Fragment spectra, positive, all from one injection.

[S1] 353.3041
peak_mz: 55.0548 i: 16 label: C4H7+; peak_mz: 57.0315 i: 2;
peak_mz: 57.0339 i: 9 label: C3H5O+; peak_mz: 57.0704 i: 12 label: C4H9+;
peak_mz: 61.9986 i: 2; peak_mz: 64.9012 i: 2;
peak_mz: 67.0545 i: 17 label: C5H7+; peak_mz: 69.0702 i: 27 label: C5H9+;
peak_mz: 71.0860 i: 8 label: C5H11+; peak_mz: 79.0545 i: 4 label: C6H7+;
peak_mz: 81.0700 i: 25 label: C6H9+; peak_mz: 83.0858 i: 27 label: C6H11+;
peak_mz: 85.1014 i: 3 label: C6H13+; peak_mz: 93.0700 i: 8 label: C7H9+;
peak_mz: 95.0855 i: 25 label: C7H11+; peak_mz: 97.0232 i: 2;
peak_mz: 97.0644 i: 3 label: C6H9O+; peak_mz: 97.1014 i: 20 label: C7H13+;
peak_mz: 101.0964 i: 2 label: C6H13O+; peak_mz: 107.0855 i: 8 label: C8H11+;
peak_mz: 109.1013 i: 13 label: C8H13+; peak_mz: 111.0807 i: 3 label: C7H11O+;
peak_mz: 111.1172 i: 3 label: C8H15+; peak_mz: 121.1013 i: 9;
peak_mz: 123.1169 i: 4 label: C9H15+; peak_mz: 135.1168 i: 11 label: C10H15+;
peak_mz: 137.1315 i: 3; peak_mz: 149.1328 i: 5 label: C11H17+;
peak_mz: 163.1482 i: 3 label: C12H19+; peak_mz: 165.1624 i: 2;
peak_mz: 211.9330 i: 2; peak_mz: 244.7301 i: 2;
peak_mz: 261.2197 i: 2; peak_mz: 279.2658 i: 3;
peak_mz: 353.3058 i: 100 label: C22H41O3+ precursor
-> Probably MG 19:1, C22H42O4, as [M+H-H2O]+. Observed at 7.0 min.

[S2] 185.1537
peak_mz: 55.0548 i: 45 label: C4H7+; peak_mz: 57.0340 i: 5 label: C3H5O+;
peak_mz: 57.0704 i: 27 label: C4H9+; peak_mz: 59.0497 i: 3;
peak_mz: 67.0547 i: 17 label: C5H7+; peak_mz: 69.0703 i: 98 label: C5H9+;
peak_mz: 71.0495 i: 9 label: C4H7O+; peak_mz: 71.0859 i: 15 label: C5H11+;
peak_mz: 73.0651 i: 3; peak_mz: 79.0546 i: 9 label: C6H7+;
peak_mz: 81.0702 i: 31 label: C6H9+; peak_mz: 83.0495 i: 6 label: C5H7O+;
peak_mz: 83.0857 i: 100 label: C6H11+; peak_mz: 85.0650 i: 6 label: C5H9O+;
peak_mz: 85.1014 i: 6 label: C6H13+; peak_mz: 93.0700 i: 42 label: C7H9+ loss of C4H12O2;
peak_mz: 95.0857 i: 21 label: C7H11+ loss of C4H10O2; peak_mz: 97.0649 i: 30 label: C6H9O+ loss of C5H12O;
peak_mz: 97.1013 i: 32 label: C7H13+ loss of C4H8O2; peak_mz: 101.0597 i: 4;
peak_mz: 107.0856 i: 46 label: C8H11+ loss of C3H10O2; peak_mz: 109.1013 i: 20 label: C8H13+ loss of C3H8O2;
peak_mz: 111.0805 i: 25 label: C7H11O+ loss of C4H10O; peak_mz: 115.0756 i: 4 label: C6H11O2+ loss of C5H10;
peak_mz: 121.1013 i: 27; peak_mz: 123.1171 i: 8 label: C9H15+ loss of C2H6O2;
peak_mz: 125.0964 i: 10 label: C8H13O+ loss of C3H8O; peak_mz: 125.1326 i: 6 label: C9H17+ loss of C2H4O2;
peak_mz: 149.1327 i: 99 label: C11H17+ loss of 2 H2O; peak_mz: 167.1432 i: 31 label: C11H19O+ loss of H2O
-> [M+H]+ of C11H20O2; probably delta-Undecalactone, CCCCCCC1CCCC(=O)O1 or a near isomer. Observed at 7.0 min.
Possible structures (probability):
- 0.25 delta-Undecalactone, CCCCCCC1CCCC(=O)O1 as [M+H]+
- 0.06 11-hydroxyundecanoic acid, O=C(O)CCCCCCCCCCO as [M+H-H2O]+
- 0.04 CCCCCCC1(C)CCC(=O)O1 as [M+H]+
- 0.65 other

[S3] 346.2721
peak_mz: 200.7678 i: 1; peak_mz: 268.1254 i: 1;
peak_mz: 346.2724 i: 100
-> Ion formula C20H37NNaO2+; adduct and structure open. Another ion of the same compound would help confirm this. Observed at 7.0 min.

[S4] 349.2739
peak_mz: 55.0547 i: 2; peak_mz: 69.0702 i: 3 label: C5H9+;
peak_mz: 71.0858 i: 2; peak_mz: 81.0699 i: 3 label: C6H9+;
peak_mz: 83.0857 i: 2; peak_mz: 93.0698 i: 2 label: C7H9+;
peak_mz: 95.0856 i: 4 label: C7H11+; peak_mz: 107.0857 i: 3 label: C8H11+;
peak_mz: 109.0647 i: 4 label: C7H9O+; peak_mz: 111.0802 i: 2;
peak_mz: 119.0858 i: 3 label: C9H11+; peak_mz: 121.1014 i: 3;
peak_mz: 123.0805 i: 24 label: C8H11O+; peak_mz: 123.1168 i: 2;
peak_mz: 133.1012 i: 2 label: C10H13+; peak_mz: 135.1165 i: 2;
peak_mz: 137.0961 i: 2 label: C9H13O+; peak_mz: 149.1321 i: 2;
peak_mz: 161.1324 i: 2; peak_mz: 179.1431 i: 54 label: C12H19O+;
peak_mz: 289.2524 i: 2; peak_mz: 293.2114 i: 15 label: C18H29O3+ loss of C4H8;
peak_mz: 331.2630 i: 6 label: C22H35O2+ loss of H2O; peak_mz: 349.2736 i: 100 label: C22H37O3+ precursor
-> [M+H]+ of C22H36O3; a weak lead is 12,15-Epoxy-13,14-dimethyleicosa-10,12,14-trienoic acid, CCCCCc1oc(C=CCCCCCCCCC(=O)O)c(C)c1C or something close to it. Observed at 7.0 min.
Possible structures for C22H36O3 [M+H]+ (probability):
- 0.53 12,15-Epoxy-13,14-dimethyleicosa-10,12,14-trienoic acid, CCCCCc1oc(C=CCCCCCCCCC(=O)O)c(C)c1C
- 0.47 other

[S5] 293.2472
peak_mz: 55.0548 i: 8 label: C4H7+; peak_mz: 67.0546 i: 72 label: C5H7+;
peak_mz: 69.0702 i: 12 label: C5H9+; peak_mz: 79.0544 i: 9 label: C6H7+;
peak_mz: 81.0701 i: 100 label: C6H9+; peak_mz: 83.0857 i: 8 label: C6H11+;
peak_mz: 91.0542 i: 5 label: C7H7+; peak_mz: 93.0700 i: 12 label: C7H9+;
peak_mz: 95.0856 i: 92 label: C7H11+; peak_mz: 105.0699 i: 5 label: C8H9+;
peak_mz: 107.0854 i: 11 label: C8H11+; peak_mz: 109.1012 i: 53 label: C8H13+;
peak_mz: 119.0856 i: 6 label: C9H11+; peak_mz: 121.0648 i: 6 label: C8H9O+;
peak_mz: 121.1012 i: 14; peak_mz: 123.0803 i: 5 label: C8H11O+;
peak_mz: 123.1168 i: 27 label: C9H15+; peak_mz: 131.0855 i: 8 label: C10H11+;
peak_mz: 133.1013 i: 7 label: C10H13+; peak_mz: 135.1167 i: 13 label: C10H15+;
peak_mz: 137.1324 i: 16 label: C10H17+; peak_mz: 145.1012 i: 6 label: C11H13+;
peak_mz: 147.1169 i: 6 label: C11H15+; peak_mz: 149.1327 i: 8 label: C11H17+;
peak_mz: 151.1118 i: 6 label: C10H15O+; peak_mz: 151.1480 i: 7 label: C11H19+;
peak_mz: 159.1171 i: 9 label: C12H15+; peak_mz: 161.1324 i: 5 label: C12H17+;
peak_mz: 163.1119 i: 5 label: C11H15O+; peak_mz: 163.1485 i: 5 label: C12H19+;
peak_mz: 173.1325 i: 8; peak_mz: 177.1272 i: 8 label: C12H17O+;
peak_mz: 177.1632 i: 5 label: C13H21+; peak_mz: 187.1482 i: 7;
peak_mz: 243.2115 i: 8 label: C18H27+ loss of CH6O2; peak_mz: 261.2214 i: 9 label: C18H29O+ loss of CH4O
-> A weak lead: FA 18:3 methyl ester, C19H32O2, [M+H]+. Observed at 7.1 min.

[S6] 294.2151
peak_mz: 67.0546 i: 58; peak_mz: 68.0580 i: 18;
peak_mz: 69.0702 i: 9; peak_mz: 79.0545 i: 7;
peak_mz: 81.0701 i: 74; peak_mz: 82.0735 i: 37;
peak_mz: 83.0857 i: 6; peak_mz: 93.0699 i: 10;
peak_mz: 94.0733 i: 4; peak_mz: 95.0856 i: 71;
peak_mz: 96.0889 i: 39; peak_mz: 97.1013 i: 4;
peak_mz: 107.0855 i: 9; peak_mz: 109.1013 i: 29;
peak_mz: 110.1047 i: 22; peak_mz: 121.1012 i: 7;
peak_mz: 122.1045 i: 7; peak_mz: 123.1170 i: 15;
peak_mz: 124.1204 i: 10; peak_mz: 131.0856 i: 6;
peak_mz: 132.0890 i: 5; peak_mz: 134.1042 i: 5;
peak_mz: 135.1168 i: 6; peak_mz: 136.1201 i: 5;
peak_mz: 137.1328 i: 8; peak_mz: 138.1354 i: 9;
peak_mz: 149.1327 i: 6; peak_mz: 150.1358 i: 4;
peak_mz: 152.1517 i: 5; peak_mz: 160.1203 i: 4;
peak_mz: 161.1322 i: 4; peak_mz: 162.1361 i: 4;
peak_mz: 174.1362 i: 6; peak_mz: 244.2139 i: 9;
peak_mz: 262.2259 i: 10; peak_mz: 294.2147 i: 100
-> Tentative composition C18H29O3+. The selected precursor is its M+1 isotope peak. Observed at 7.1 min.

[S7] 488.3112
peak_mz: 64.9252 i: 3; peak_mz: 86.0602 i: 9 label: C4H8NO+;
peak_mz: 119.0858 i: 5 label: C9H11+; peak_mz: 120.9662 i: 7;
peak_mz: 145.1016 i: 6 label: C11H13+; peak_mz: 145.9973 i: 7 label: C2H6NNaO3P+;
peak_mz: 176.9925 i: 37 label: C3H7NaO5P+; peak_mz: 195.0034 i: 4;
peak_mz: 325.2728 i: 4; peak_mz: 385.2753 i: 3;
peak_mz: 427.2582 i: 12 label: C21H41NaO5P+ loss of C2H7NO; peak_mz: 445.2688 i: 100 label: C21H43NaO6P+ loss of C2H5N;
peak_mz: 488.3113 i: 14 label: C23H48NNaO6P+ precursor
-> Probably LPE O-18:1, C23H48NO6P, as [M+Na]+. Observed at 7.1 min.

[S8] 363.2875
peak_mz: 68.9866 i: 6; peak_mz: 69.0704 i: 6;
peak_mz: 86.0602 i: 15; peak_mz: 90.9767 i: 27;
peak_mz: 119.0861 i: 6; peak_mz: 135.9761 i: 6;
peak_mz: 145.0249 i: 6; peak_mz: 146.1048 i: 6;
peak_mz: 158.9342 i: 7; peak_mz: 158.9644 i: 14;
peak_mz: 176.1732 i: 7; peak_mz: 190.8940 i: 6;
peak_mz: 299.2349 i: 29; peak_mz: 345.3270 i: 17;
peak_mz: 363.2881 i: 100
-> Ion formula C21H40NaO3+; adduct and structure open. Another ion of the same compound would help confirm this. Observed at 7.1 min.

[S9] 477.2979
peak_mz: 55.0548 i: 4; peak_mz: 57.0340 i: 17 label: C3H5O+;
peak_mz: 57.0704 i: 33 label: C4H9+; peak_mz: 67.0546 i: 10 label: C5H7+;
peak_mz: 69.0702 i: 6 label: C5H9+; peak_mz: 71.0859 i: 27 label: C5H11+;
peak_mz: 81.0700 i: 11 label: C6H9+; peak_mz: 83.0856 i: 10 label: C6H11+;
peak_mz: 85.1013 i: 17 label: C6H13+; peak_mz: 95.0855 i: 14 label: C7H11+;
peak_mz: 97.1012 i: 8 label: C7H13+; peak_mz: 98.9843 i: 36 label: H4O4P+;
peak_mz: 109.1013 i: 6 label: C8H13+; peak_mz: 111.1171 i: 5 label: C8H15+;
peak_mz: 123.1171 i: 5 label: C9H15+; peak_mz: 137.0000 i: 65 label: C3H6O4P+;
peak_mz: 155.0105 i: 100 label: C3H8O5P+; peak_mz: 193.0264 i: 17 label: C6H10O5P+;
peak_mz: 211.0367 i: 16 label: C6H12O6P+; peak_mz: 341.2064 i: 5;
peak_mz: 341.3053 i: 55 label: C21H41O3+; peak_mz: 434.2589 i: 5;
peak_mz: 477.2935 i: 38 label: C24H46O7P+ precursor
-> Tentative composition C24H46O7P+. Another ion of the same compound would help confirm this. Observed at 7.1 min.

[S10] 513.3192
peak_mz: 57.0704 i: 11 label: C4H9+; peak_mz: 63.0827 i: 5;
peak_mz: 71.0859 i: 15 label: C5H11+; peak_mz: 81.0703 i: 7 label: C6H9+;
peak_mz: 83.0859 i: 9 label: C6H11+; peak_mz: 85.1013 i: 12 label: C6H13+;
peak_mz: 89.0600 i: 6 label: C4H9O2+; peak_mz: 95.0856 i: 9 label: C7H11+;
peak_mz: 98.9845 i: 8 label: H4O4P+; peak_mz: 155.0102 i: 21 label: C3H8O5P+;
peak_mz: 281.6971 i: 6; peak_mz: 341.3055 i: 100 label: C21H41O3+
-> Probably LPG 18:0, C24H49O9P, as [M+H]+. Observed at 7.1 min.

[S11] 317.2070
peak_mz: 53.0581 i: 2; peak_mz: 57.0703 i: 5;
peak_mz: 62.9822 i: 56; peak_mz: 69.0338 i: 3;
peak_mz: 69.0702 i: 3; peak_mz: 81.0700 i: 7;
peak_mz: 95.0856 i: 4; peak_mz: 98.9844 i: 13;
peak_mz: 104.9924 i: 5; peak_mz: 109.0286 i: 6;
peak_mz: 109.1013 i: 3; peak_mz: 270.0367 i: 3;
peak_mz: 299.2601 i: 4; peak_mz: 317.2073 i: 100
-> By mass alone: 109.1013 C8H13+, 109.0286 C6H5O2+, 95.0856 C7H11+, 81.0700 C6H9+, 69.0702 C5H9+, 69.0338 C4H5O+, 57.0703 C4H9+. Observed at 7.2 min.

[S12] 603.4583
peak_mz: 69.0703 i: 4; peak_mz: 84.0446 i: 48 label: C4H6NO+;
peak_mz: 96.0445 i: 32 label: C5H6NO+; peak_mz: 98.0601 i: 5 label: C5H8NO+;
peak_mz: 99.0442 i: 4 label: C5H7O2+; peak_mz: 108.0446 i: 3;
peak_mz: 109.0285 i: 5 label: C6H5O2+; peak_mz: 110.0239 i: 4;
peak_mz: 126.0551 i: 44 label: C6H8NO2+; peak_mz: 135.1169 i: 5 label: C10H15+;
peak_mz: 144.0657 i: 100 label: C6H10NO3+; peak_mz: 153.1274 i: 6 label: C10H17O+;
peak_mz: 170.1540 i: 4; peak_mz: 236.1647 i: 19 label: C14H22NO2+;
peak_mz: 248.1650 i: 8 label: C15H22NO2+; peak_mz: 254.1753 i: 31 label: C14H24NO3+;
peak_mz: 254.2480 i: 7 label: C16H32NO+; peak_mz: 266.1755 i: 41 label: C15H24NO3+;
peak_mz: 272.2581 i: 4 label: C16H34NO2+; peak_mz: 296.1856 i: 10 label: C16H26NO4+;
peak_mz: 314.1964 i: 20 label: C16H28NO5+; peak_mz: 585.4516 i: 3
-> Tentative composition C32H63N2O8+. Observed at 7.2 min.

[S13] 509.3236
peak_mz: 53.9399 i: 5; peak_mz: 69.0703 i: 7 label: C5H9+;
peak_mz: 95.0856 i: 10 label: C7H11+; peak_mz: 98.9843 i: 52 label: H4O4P+;
peak_mz: 109.1015 i: 6 label: C8H13+; peak_mz: 155.0105 i: 100 label: C3H8O5P+;
peak_mz: 173.0211 i: 18 label: C3H10O6P+; peak_mz: 229.0473 i: 7 label: C6H14O7P+;
peak_mz: 252.9193 i: 6; peak_mz: 316.7483 i: 7;
peak_mz: 502.3332 i: 8; peak_mz: 509.3221 i: 31 label: C25H50O8P+ precursor
-> A weak lead: LPG O-19:2, C25H49O8P, [M+H]+. Observed at 7.2 min.

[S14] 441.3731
peak_mz: 57.0704 i: 14 label: C4H9+; peak_mz: 62.0605 i: 32;
peak_mz: 69.0704 i: 8 label: C5H9+; peak_mz: 81.0701 i: 23 label: C6H9+;
peak_mz: 83.0859 i: 11 label: C6H11+; peak_mz: 85.0650 i: 15 label: C5H9O+;
peak_mz: 95.0855 i: 38 label: C7H11+; peak_mz: 97.1012 i: 9 label: C7H13+;
peak_mz: 102.0914 i: 28; peak_mz: 107.0857 i: 19 label: C8H11+;
peak_mz: 109.1012 i: 22 label: C8H13+; peak_mz: 119.0856 i: 17 label: C9H11+;
peak_mz: 121.1012 i: 20; peak_mz: 123.1168 i: 16 label: C9H15+;
peak_mz: 133.1010 i: 9 label: C10H13+; peak_mz: 135.1171 i: 23 label: C10H15+;
peak_mz: 147.1167 i: 12 label: C11H15+; peak_mz: 149.1329 i: 14 label: C11H17+;
peak_mz: 159.1173 i: 11 label: C12H15+; peak_mz: 161.1328 i: 15 label: C12H17+;
peak_mz: 163.1483 i: 14 label: C12H19+; peak_mz: 173.1327 i: 13 label: C13H17+;
peak_mz: 175.1486 i: 8 label: C13H19+; peak_mz: 189.1637 i: 11 label: C14H21+;
peak_mz: 201.1634 i: 16 label: C15H21+; peak_mz: 219.1751 i: 11 label: C15H23O+;
peak_mz: 243.2107 i: 18 label: C18H27+; peak_mz: 261.2220 i: 9 label: C18H29O+;
peak_mz: 283.2636 i: 25 label: C18H35O2+; peak_mz: 284.2663 i: 61;
peak_mz: 300.2891 i: 10; peak_mz: 301.2920 i: 9;
peak_mz: 340.3214 i: 22; peak_mz: 341.3246 i: 100;
peak_mz: 383.2950 i: 18 label: C26H39O2+ loss of C4H10; peak_mz: 423.3628 i: 16 label: C30H47O+ loss of H2O
-> Ion formula C30H49O2+; adduct and structure open. Observed at 7.2 min.

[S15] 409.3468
peak_mz: 57.0340 i: 10 label: C3H5O+; peak_mz: 57.0705 i: 11 label: C4H9+;
peak_mz: 67.0546 i: 10 label: C5H7+; peak_mz: 69.0704 i: 22 label: C5H9+;
peak_mz: 71.0857 i: 9 label: C5H11+; peak_mz: 81.0701 i: 23 label: C6H9+;
peak_mz: 83.0857 i: 17 label: C6H11+; peak_mz: 93.0699 i: 11 label: C7H9+;
peak_mz: 95.0856 i: 44 label: C7H11+; peak_mz: 97.1013 i: 19 label: C7H13+;
peak_mz: 105.0700 i: 11 label: C8H9+; peak_mz: 107.0856 i: 19 label: C8H11+;
peak_mz: 109.1014 i: 30 label: C8H13+; peak_mz: 111.0803 i: 7 label: C7H11O+;
peak_mz: 112.9999 i: 86; peak_mz: 119.0860 i: 10 label: C9H11+;
peak_mz: 121.1011 i: 17; peak_mz: 123.1170 i: 14 label: C9H15+;
peak_mz: 133.1013 i: 17 label: C10H13+; peak_mz: 135.1169 i: 11 label: C10H15+;
peak_mz: 147.1170 i: 11 label: C11H15+; peak_mz: 149.1331 i: 21 label: C11H17+;
peak_mz: 161.1323 i: 10 label: C12H17+; peak_mz: 163.1124 i: 8 label: C11H15O+;
peak_mz: 163.1480 i: 13 label: C12H19+; peak_mz: 169.0264 i: 100;
peak_mz: 173.1325 i: 8 label: C13H17+; peak_mz: 175.1481 i: 19 label: C13H19+;
peak_mz: 177.1640 i: 13 label: C13H21+; peak_mz: 185.1320 i: 9 label: C14H17+;
peak_mz: 187.1483 i: 14 label: C14H19+; peak_mz: 189.1637 i: 31 label: C14H21+;
peak_mz: 203.1798 i: 34 label: C15H23+; peak_mz: 205.1588 i: 11 label: C14H21O+;
peak_mz: 391.3363 i: 17 label: C29H43+ loss of H2O; peak_mz: 409.3479 i: 48 label: C29H45O+ precursor
-> Ion formula C29H45O+; adduct and structure open. This scan alone may not settle the call. Observed at 7.3 min.

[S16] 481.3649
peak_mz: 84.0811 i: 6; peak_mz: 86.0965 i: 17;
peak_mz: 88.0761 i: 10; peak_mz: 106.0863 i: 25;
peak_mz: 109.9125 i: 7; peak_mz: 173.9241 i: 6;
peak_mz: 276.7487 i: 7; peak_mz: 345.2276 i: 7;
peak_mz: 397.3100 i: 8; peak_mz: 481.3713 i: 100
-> Ranked ion formulas (unconfirmed): C27H49N2O5+ 0.14. By mass alone: 106.0863 C4H12NO2+, 88.0761 C4H10NO+, 86.0965 C5H12N+, 84.0811 C5H10N+. Often a marker: 86.0965 (leucine or isoleucine immonium), 84.0811 (lysine or pipecolate immonium); isomers are possible. Observed at 7.3 min.

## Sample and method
Source given for the study: environmental samples
Instrument: Q Exactive
Method: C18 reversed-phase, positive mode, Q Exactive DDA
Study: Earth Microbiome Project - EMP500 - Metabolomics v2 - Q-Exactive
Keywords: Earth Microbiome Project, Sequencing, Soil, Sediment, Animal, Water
